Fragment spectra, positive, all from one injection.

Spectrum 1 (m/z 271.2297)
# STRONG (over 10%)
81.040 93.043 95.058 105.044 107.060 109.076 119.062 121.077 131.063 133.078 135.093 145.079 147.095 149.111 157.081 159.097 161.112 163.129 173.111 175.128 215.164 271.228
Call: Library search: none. No confident formula. Elutes at 8.1 min.

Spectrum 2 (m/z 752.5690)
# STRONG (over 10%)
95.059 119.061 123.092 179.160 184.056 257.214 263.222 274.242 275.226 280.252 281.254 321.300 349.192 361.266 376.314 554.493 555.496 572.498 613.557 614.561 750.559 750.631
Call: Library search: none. No confident formula. Fragments with one fitting formula: 123.092 C7H11N2+, 119.061 C7H7N2+. Elutes at 9.4 min.

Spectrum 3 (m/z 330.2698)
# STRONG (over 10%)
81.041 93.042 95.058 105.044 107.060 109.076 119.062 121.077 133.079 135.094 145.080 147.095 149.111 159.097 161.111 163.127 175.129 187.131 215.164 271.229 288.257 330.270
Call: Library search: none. No confident formula. Fragments with one fitting formula: 109.076 C6H9N2+, 107.060 C6H7N2+, 105.044 C6H5N2+. Elutes at 8.2 min.

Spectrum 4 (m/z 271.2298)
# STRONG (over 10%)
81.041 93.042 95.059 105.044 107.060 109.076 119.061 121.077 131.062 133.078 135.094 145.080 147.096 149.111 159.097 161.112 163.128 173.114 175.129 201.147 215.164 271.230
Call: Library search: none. No confident formula. Elutes at 7.5 min.

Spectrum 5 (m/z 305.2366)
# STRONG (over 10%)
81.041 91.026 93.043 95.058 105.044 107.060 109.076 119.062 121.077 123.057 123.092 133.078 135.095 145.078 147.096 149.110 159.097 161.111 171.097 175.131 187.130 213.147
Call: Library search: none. No confident formula. Elutes at 7.7 min.

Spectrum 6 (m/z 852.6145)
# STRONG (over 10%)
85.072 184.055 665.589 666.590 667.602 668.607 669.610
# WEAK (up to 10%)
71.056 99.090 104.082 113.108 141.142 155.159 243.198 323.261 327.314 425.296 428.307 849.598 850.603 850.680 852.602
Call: Ion formula probably C48H87NO9P+. Elutes at 7.8 min.

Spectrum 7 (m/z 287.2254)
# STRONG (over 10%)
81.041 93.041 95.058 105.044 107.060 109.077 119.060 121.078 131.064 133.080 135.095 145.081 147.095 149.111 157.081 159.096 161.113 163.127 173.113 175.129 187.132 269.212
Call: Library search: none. No confident formula. Elutes at 8.4 min.

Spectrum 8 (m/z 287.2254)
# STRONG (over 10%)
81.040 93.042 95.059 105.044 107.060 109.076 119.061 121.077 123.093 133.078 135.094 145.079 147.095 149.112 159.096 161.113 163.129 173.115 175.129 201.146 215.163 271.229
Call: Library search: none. No confident formula. Elutes at 7.5 min.

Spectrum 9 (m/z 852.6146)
# STRONG (over 10%)
85.073 184.055 665.589 [C45H77O3+] 666.587 667.603 [C45H79O3+] 668.608 [C41H83NO3P+] 669.614 671.524
# WEAK (up to 10%)
71.056 99.090 113.107 127.125 141.140 169.176 313.266 327.315 425.297 426.302 428.314 [C20H47NO6P+] 672.525 791.476 850.688
Call: Ion formula probably C48H87NO9P+. Estimated probability 0.52. Elutes at 8.4 min.

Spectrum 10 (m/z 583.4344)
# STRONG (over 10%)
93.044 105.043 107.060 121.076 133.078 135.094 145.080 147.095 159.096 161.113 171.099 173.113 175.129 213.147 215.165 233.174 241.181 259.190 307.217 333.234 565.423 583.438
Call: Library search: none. No confident formula. Mass differences fit H2O to 565.423. Fragments with one fitting formula: 121.076 C7H9N2+. Elutes at 7.8 min.

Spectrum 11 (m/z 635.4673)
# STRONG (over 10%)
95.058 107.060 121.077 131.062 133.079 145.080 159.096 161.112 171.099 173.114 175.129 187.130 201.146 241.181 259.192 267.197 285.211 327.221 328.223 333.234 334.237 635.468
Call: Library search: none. No confident formula. Fragments with one fitting formula: 107.060 C6H7N2+. Elutes at 8.2 min.

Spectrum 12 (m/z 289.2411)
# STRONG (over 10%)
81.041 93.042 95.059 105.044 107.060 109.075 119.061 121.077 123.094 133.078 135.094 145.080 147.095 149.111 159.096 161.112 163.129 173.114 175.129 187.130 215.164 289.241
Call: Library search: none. No confident formula. Elutes at 7.8 min.

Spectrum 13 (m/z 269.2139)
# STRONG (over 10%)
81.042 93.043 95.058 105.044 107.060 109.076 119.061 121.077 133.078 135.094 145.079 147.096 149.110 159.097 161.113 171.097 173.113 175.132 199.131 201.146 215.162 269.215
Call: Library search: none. No confident formula. Elutes at 7.4 min.

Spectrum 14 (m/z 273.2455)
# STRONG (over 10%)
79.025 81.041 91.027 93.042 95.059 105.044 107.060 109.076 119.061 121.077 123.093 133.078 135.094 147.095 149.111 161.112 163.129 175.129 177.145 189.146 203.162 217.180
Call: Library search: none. No confident formula. Elutes at 7.4 min.

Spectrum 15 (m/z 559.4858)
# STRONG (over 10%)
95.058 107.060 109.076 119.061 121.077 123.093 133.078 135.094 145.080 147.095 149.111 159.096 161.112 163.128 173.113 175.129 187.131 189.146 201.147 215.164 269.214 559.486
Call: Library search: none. No confident formula. Fragments with one fitting formula: 109.076 C6H9N2+. Elutes at 7.6 min.

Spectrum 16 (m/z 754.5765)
# STRONG (over 10%)
85.073 133.079 184.055 203.164 [C11H23O3+] 330.271 349.190 361.266 362.269 392.283 613.558 [C41H73O3+] 614.557 615.562 752.617
# WEAK (up to 10%)
83.057 119.060 121.075 196.053 307.295 321.306 611.546 616.574 751.583
Call: Ion formula probably C43H81NO7P+. Estimated probability 0.52. Elutes at 8.7 min.

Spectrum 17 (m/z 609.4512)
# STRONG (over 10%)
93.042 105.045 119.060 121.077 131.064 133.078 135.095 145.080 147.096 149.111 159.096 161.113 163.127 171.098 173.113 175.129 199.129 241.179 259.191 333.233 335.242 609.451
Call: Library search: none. No confident formula. Fragments with one fitting formula: 119.060 C7H7N2+, 105.045 C6H5N2+. Elutes at 8.0 min.

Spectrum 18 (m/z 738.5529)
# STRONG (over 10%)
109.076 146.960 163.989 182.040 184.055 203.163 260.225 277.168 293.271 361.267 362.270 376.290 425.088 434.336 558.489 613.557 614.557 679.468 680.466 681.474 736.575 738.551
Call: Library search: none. No confident formula. Mass differences fit C6H12O6 to 558.489. Fragments with one fitting formula: 109.076 C6H9N2+. Elutes at 9.2 min.

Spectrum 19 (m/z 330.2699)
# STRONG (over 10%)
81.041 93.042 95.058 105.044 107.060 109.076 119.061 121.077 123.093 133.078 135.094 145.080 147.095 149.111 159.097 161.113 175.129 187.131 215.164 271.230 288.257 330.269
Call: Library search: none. No confident formula. Fragments with one fitting formula: 119.061 C7H7N2+, 109.076 C6H9N2+, 107.060 C6H7N2+. Elutes at 7.5 min.

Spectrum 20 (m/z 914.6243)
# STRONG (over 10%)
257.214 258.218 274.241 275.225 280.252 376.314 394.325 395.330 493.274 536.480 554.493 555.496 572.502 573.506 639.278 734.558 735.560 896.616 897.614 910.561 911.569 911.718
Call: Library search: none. No confident formula. Mass differences fit C6H12O6 to 734.558. Elutes at 8.7 min.

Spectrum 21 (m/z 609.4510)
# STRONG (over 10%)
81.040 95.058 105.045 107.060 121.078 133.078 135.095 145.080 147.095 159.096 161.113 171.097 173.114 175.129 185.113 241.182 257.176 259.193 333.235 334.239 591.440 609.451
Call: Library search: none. No confident formula. Mass differences fit H2O to 591.440. Fragments with one fitting formula: 107.060 C6H7N2+, 105.045 C6H5N2+. Elutes at 8.7 min.

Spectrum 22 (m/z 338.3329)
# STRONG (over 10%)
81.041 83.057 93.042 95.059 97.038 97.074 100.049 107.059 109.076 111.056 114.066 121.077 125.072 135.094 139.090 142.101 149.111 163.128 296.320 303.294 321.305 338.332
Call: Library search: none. No confident formula. Mass differences fit NH3 to 321.305. Fragments with one fitting formula: 114.066 C4H8N3O+, 111.056 C5H7N2O+, 109.076 C6H9N2+. Elutes at 8.7 min.

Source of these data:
Organism: Sarcophyton glaucum
Mass spectrometer: maXis
Study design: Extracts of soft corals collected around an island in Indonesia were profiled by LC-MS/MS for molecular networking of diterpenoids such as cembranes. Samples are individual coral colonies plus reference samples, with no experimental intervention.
Preparation in this study: Dried coral extracted with dichloromethane-methanol (1:1); reverse-phase C18 LC, ESI positive mode on a Bruker maXis QTOF.
This injection: extract: dichloromethane-methanol (1:1); method: C18 reverse phase, ESI positive, maXis; material: soft coral, dried; setting: marine, 5-30 m depth
Data set: Indonesian Marine Soft Coral in Sabang Island 2020
Keywords: Diterpenoid, Cembrane, Sabang Island
